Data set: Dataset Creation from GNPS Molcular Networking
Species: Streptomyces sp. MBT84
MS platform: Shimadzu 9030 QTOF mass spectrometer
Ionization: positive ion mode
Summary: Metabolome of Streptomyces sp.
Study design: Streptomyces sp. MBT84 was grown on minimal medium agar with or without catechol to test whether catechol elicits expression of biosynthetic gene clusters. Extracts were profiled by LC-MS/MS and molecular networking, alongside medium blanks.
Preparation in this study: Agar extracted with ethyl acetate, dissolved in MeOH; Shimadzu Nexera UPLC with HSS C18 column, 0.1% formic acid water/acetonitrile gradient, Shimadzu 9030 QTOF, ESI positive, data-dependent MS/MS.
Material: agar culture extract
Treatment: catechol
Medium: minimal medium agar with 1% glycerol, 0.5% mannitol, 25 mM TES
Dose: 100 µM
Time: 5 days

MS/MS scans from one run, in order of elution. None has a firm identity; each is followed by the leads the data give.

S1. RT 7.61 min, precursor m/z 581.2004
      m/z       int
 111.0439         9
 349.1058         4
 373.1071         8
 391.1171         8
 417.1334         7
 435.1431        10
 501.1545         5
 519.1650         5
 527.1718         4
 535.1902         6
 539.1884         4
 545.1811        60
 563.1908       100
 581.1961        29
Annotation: Tentative composition C31H33O11+. Estimated probability 0.61.
Peaks: 581.1961 C31H33O11+ precursor | 563.1908 C31H31O10+ (H2O lost) | 545.1811 C31H29O9+ (2 H2O lost) | 539.1884 C29H31O10+ (C2H2O lost) | 527.1718 C31H27O8+ (3 H2O lost) | 519.1650 C29H27O9+ (C2H6O2 lost) | 501.1545 C29H25O8+ (C2H8O3 lost) | 435.1431 C25H23O7+ | 417.1334 C25H21O6+ | 391.1171 C23H19O6+ | 373.1071 C23H17O5+ | 349.1058 C21H17O5+ | 111.0439 C6H7O2+

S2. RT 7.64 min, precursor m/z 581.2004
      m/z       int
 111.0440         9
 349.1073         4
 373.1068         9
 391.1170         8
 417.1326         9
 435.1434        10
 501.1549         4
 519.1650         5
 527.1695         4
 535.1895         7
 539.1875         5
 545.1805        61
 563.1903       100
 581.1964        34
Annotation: Tentative composition C31H33O11+. Estimated probability 0.61.
Peaks: 581.1964 C31H33O11+ precursor | 563.1903 C31H31O10+ (H2O lost) | 545.1805 C31H29O9+ (2 H2O lost) | 527.1695 C31H27O8+ (3 H2O lost) | 519.1650 C29H27O9+ (C2H6O2 lost) | 501.1549 C29H25O8+ (C2H8O3 lost) | 435.1434 C25H23O7+ | 417.1326 C25H21O6+ | 391.1170 C23H19O6+ | 373.1068 C23H17O5+ | 349.1073 C21H17O5+ | 111.0440 C6H7O2+

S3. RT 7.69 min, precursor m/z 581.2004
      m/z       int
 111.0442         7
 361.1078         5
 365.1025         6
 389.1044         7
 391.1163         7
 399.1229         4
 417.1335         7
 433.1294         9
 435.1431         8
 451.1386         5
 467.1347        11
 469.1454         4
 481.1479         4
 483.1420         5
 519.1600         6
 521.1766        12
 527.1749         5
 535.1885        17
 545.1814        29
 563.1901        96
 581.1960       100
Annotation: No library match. No formula scored well. Mass differences fit H2O to 563.1901. Low-mass fragments fit 111.0442 C6H7O2+.

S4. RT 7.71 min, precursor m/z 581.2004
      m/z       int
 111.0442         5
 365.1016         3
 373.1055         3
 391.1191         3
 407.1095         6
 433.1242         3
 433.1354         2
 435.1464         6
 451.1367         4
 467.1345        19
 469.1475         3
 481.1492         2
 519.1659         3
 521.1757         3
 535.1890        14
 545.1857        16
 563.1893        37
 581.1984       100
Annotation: Tentative composition C31H33O11+. This ion alone may not settle the call. Estimated probability 0.50.
Peaks: 581.1984 C31H33O11+ precursor | 563.1893 C31H31O10+ (H2O lost) | 519.1659 C29H27O9+ (C2H6O2 lost) | 481.1492 C26H25O9+ | 469.1475 C25H25O9+ | 467.1345 C25H23O9+ | 451.1367 C25H23O8+ | 373.1055 C23H17O5+ | 365.1016 C21H17O6+ | 111.0442 C6H7O2+

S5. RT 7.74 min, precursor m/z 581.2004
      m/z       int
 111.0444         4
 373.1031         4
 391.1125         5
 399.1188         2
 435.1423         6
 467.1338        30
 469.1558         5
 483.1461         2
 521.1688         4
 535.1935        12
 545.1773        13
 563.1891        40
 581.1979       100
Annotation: Tentative composition C31H33O11+. This ion alone may not settle the call. Estimated probability 0.62.
Peaks: 581.1979 C31H33O11+ precursor | 563.1891 C31H31O10+ (H2O lost) | 535.1935 C30H31O9+ (CH2O2 lost) | 467.1338 C25H23O9+ | 435.1423 C25H23O7+ | 111.0444 C6H7O2+

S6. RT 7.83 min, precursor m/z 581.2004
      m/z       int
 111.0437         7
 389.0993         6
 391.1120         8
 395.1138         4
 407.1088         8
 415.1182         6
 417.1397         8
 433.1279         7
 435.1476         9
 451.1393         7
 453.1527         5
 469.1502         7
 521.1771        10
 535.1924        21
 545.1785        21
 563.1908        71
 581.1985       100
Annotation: Tentative composition C31H33O11+. This ion alone may not settle the call. Estimated probability 0.83.
Peaks: 581.1985 C31H33O11+ precursor | 563.1908 C31H31O10+ (H2O lost) | 545.1785 C31H29O9+ (2 H2O lost) | 469.1502 C25H25O9+ | 453.1527 C25H25O8+ | 451.1393 C25H23O8+ | 433.1279 C25H21O7+ | 417.1397 C18H25O11+ | 415.1182 C25H19O6+ | 395.1138 C22H19O7+ | 111.0437 C6H7O2+

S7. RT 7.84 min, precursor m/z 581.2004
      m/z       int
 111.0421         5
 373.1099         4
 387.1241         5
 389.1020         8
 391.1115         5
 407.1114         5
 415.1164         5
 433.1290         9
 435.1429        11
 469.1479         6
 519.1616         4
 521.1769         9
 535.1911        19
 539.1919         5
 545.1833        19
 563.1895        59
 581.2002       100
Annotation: Tentative composition C31H33O11+. Estimated probability 0.61.
Peaks: 581.2002 C31H33O11+ precursor | 563.1895 C31H31O10+ (H2O lost) | 539.1919 C29H31O10+ (C2H2O lost) | 469.1479 C25H25O9+ | 435.1429 C25H23O7+ | 433.1290 C25H21O7+ | 415.1164 C25H19O6+ | 407.1114 C23H19O7+ | 389.1020 C23H17O6+ | 387.1241 C24H19O5+

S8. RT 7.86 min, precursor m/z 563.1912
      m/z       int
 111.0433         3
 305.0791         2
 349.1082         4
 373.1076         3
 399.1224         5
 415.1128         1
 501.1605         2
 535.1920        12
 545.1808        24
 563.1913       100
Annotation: Tentative composition C31H31O10+. Estimated probability 0.62.
Chance of each structure for C31H30O10 [M+H]+: Moromycin B, CC1OC2OC3C(C)OC(c4ccc5c(c4O)C(=O)c4ccc6c(c4C5=O)C(=O)CC(C)(O)C6)CC3OC2CC1=O, p=0.18 | Grincamycin L, CC1OC(OC2CCC(c3ccc4c(c3O)C(=O)c3cc5c(c(O)c3C4=O)CC(C)(O)CC5=O)OC2C)C=CC1=O, p=0.18 | something else, p=0.64
Peaks: 563.1913 C31H31O10+ precursor | 545.1808 C31H29O9+ (H2O lost) | 399.1224 C25H19O5+ | 373.1076 C23H17O5+ | 349.1082 C21H17O5+ | 111.0433 C6H7O2+

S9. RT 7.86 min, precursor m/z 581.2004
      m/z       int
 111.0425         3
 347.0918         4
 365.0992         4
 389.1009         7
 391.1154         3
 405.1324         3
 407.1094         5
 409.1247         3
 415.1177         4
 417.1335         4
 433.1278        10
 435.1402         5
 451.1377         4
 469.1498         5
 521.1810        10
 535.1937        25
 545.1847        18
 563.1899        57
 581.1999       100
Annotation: Tentative composition C31H33O11+. This ion alone may not settle the call. Estimated probability 0.69.
Peaks: 581.1999 C31H33O11+ precursor | 563.1899 C31H31O10+ (H2O lost) | 535.1937 C30H31O9+ (CH2O2 lost) | 521.1810 C29H29O9+ (C2H4O2 lost) | 469.1498 C25H25O9+ | 451.1377 C25H23O8+ | 433.1278 C25H21O7+ | 417.1335 C25H21O6+ | 415.1177 C25H19O6+ | 405.1324 C24H21O6+ | 389.1009 C23H17O6+ | 347.0918 C21H15O5+

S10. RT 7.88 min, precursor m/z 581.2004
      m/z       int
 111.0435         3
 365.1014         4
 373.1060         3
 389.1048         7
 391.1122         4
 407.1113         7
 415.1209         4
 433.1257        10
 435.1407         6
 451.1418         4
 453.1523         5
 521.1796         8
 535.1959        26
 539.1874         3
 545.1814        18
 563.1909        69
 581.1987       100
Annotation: Tentative composition C31H33O11+. This ion alone may not settle the call. Estimated probability 0.69.
Peaks: 581.1987 C31H33O11+ precursor | 563.1909 C31H31O10+ (H2O lost) | 545.1814 C31H29O9+ (2 H2O lost) | 535.1959 C30H31O9+ (CH2O2 lost) | 521.1796 C29H29O9+ (C2H4O2 lost) | 453.1523 C25H25O8+ | 407.1113 C23H19O7+ | 373.1060 C23H17O5+ | 365.1014 C21H17O6+ | 111.0435 C6H7O2+

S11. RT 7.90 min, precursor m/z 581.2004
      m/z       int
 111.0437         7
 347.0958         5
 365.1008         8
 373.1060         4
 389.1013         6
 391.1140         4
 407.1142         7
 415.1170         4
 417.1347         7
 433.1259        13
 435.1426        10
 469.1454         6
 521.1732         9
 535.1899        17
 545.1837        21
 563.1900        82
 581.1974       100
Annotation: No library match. No formula scored well. Mass differences fit H2O to 563.1900, C6H10O4 to 435.1426. Low-mass fragments fit 111.0437 C6H7O2+.

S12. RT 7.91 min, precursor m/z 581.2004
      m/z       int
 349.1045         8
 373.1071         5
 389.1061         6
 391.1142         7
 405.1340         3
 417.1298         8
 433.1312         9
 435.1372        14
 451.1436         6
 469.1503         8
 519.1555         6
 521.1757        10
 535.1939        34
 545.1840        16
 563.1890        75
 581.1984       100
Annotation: Tentative composition C31H33O11+. Estimated probability 0.61.
Peaks: 581.1984 C31H33O11+ precursor | 563.1890 C31H31O10+ (H2O lost) | 535.1939 C30H31O9+ (CH2O2 lost) | 469.1503 C25H25O9+ | 405.1340 C24H21O6+ | 389.1061 C16H21O11+ | 373.1071 C23H17O5+

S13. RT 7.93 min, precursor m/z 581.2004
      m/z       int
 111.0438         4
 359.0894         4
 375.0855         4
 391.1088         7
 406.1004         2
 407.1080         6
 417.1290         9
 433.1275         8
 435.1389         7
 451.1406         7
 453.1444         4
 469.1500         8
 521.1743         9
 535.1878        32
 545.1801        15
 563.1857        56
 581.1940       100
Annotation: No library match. No formula scored well. Mass differences fit 2 H2O to 545.1801. Low-mass fragments fit 111.0438 C6H7O2+.

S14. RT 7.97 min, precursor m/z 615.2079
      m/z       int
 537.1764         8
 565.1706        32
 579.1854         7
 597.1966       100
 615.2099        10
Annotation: Likely formula C31H34O13 ([M+H]+, ion C31H35O13+). Estimated probability 0.71.
Peaks: 615.2099 C31H35O13+ precursor | 597.1966 C31H33O12+ (H2O lost) | 579.1854 C31H31O11+ (2 H2O lost) | 565.1706 C30H29O11+ (CH6O2 lost) | 537.1764 C29H29O10+ (C2H6O3 lost)

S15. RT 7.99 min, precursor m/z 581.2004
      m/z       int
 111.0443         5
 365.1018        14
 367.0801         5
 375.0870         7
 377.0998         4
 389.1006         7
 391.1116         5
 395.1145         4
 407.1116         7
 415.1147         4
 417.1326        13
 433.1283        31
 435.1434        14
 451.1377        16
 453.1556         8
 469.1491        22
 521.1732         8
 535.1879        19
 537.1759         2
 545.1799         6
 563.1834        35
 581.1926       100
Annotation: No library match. No formula scored well. Mass differences fit 2 H2O to 545.1799, C6H10O4 to 435.1434. Low-mass fragments fit 111.0443 C6H7O2+.

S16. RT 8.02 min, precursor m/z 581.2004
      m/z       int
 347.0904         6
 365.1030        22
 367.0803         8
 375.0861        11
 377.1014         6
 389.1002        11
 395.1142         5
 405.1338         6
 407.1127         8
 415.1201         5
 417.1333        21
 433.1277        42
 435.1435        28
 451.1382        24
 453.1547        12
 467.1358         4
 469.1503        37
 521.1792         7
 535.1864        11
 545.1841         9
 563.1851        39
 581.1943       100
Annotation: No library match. No formula scored well. Mass differences fit C2H4O2 to 521.1792, C6H10O4 to 435.1435.

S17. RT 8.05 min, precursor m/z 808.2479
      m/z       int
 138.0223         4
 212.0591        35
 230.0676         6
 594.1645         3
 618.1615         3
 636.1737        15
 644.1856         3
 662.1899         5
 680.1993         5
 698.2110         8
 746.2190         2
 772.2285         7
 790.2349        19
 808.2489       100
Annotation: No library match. No formula scored well. Mass differences fit H2O to 790.2349, 2 H2O to 772.2285, C6H10O4 to 662.1899.

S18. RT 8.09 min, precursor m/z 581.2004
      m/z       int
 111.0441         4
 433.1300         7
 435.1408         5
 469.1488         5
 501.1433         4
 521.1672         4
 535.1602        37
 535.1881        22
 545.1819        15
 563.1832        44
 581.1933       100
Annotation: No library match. No formula scored well. Mass differences fit C6H10O4 to 435.1408. Low-mass fragments fit 111.0441 C6H7O2+.

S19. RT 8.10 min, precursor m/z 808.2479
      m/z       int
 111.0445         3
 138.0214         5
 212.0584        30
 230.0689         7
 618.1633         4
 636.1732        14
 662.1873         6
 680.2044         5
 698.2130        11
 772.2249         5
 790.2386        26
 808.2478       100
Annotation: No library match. No formula scored well. Mass differences fit H2O to 790.2386, 2 H2O to 772.2249, C6H10O4 to 662.1873. Low-mass fragments fit 111.0445 C6H7O2+.

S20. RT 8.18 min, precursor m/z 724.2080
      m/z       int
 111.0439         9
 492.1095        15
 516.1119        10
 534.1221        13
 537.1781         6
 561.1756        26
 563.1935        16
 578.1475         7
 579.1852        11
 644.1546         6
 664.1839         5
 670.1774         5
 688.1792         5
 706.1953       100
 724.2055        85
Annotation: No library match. Tentative formulas, best first: C33H39FNO14S+ (score 0.84, explains 100%). Assuming C33H39FNO14S+: main product ions: 706.1953 C33H37FNO13S+, 670.1774 C33H33FNO11S+, 664.1839 C31H35FNO12S+, 111.0439 C6H7O2+. Mass differences fit H2O to 706.1953.

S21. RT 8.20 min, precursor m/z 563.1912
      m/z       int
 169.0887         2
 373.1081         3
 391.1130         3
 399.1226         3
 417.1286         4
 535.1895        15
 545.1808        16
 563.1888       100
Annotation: Tentative composition C31H31O10+. This scan alone may not settle the call. Estimated probability 0.71.
Peaks: 563.1888 C31H31O10+ precursor | 545.1808 C31H29O9+ (H2O lost) | 399.1226 C25H19O5+ | 373.1081 C23H17O5+

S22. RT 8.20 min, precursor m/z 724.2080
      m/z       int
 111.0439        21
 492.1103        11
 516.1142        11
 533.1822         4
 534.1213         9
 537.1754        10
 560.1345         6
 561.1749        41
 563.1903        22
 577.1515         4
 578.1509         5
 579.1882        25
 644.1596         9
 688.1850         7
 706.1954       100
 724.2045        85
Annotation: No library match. Tentative formulas, best first: C30H37F3NO16+ (score 0.64, explains 100%). The first would be C30H36F3NO16 as [M+H]+. Assuming C30H37F3NO16+: peaks explained: 706.1954 C30H35F3NO15+, 688.1850 C30H33F3NO14+, 534.1213 C22H23F3NO11+, 492.1103 C20H21F3NO10+, 111.0439 C6H7O2+. Mass differences fit H2O to 706.1954.
